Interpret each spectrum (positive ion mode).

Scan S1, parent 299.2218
57.070:0.16 "C4H9+"|67.055:0.19 "C5H7+"|69.070:0.15 "C5H9+"
81.070:0.19 "C6H9+"|83.086:0.16 "C6H11+"|95.086:0.19 "C7H11+"
97.101:0.12 "C7H13+"|109.101:0.12 "C8H13+"|121.102:0.12 "C9H13+"
252.269:0.11|263.201:0.15 "C17H27O2+ loss of 2 H2O"|265.216:0.18
282.279:1.00|299.222:0.14 "precursor"
What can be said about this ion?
Best ion formula, uncertain: C17H31O4+. tR 302 s.

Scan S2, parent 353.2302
57.070:0.01 "C4H9+"|59.050:0.05 "C3H7O+"|67.055:0.03 "C5H7+"
69.070:0.01 "C5H9+"|81.070:0.01 "C6H9+"|83.086:0.01 "C6H11+"
87.044:0.02 "C4H7O2+"|93.037:0.02|95.086:0.02 "C7H11+"
103.076:0.29 "C5H11O2+"|109.102:0.01 "C8H13+"|308.900:0.04
318.241:0.04|353.230:1.00 "precursor"
Best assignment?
Ion C18H34NaO5+, likely [M+Na]+ of C18H34O5; structure open. tR 301 s.

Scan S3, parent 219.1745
55.055:0.07 "C4H7+"|57.070:0.08 "C4H9+"|67.055:0.02 "C5H7+"
69.070:0.03 "C5H9+"|82.945:0.03|89.060:0.16
90.977:0.03|101.096:0.03 "C6H13O+"|107.071:0.02
107.086:0.02 "C8H11+"|155.934:0.02|156.970:0.09
163.112:0.10 "C11H15O+ loss of C4H8"|219.175:1.00 "precursor"
What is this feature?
Ion formula C15H23O+; adduct and structure open. tR 303 s.

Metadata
Source: Mus musculus
Mass spectrometer: Q Exactive
Time: 10 weeks
Material: blood plasma
Dataset: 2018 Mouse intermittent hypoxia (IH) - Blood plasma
Tags: intermittent hypoxia, Blood plasma
Accession: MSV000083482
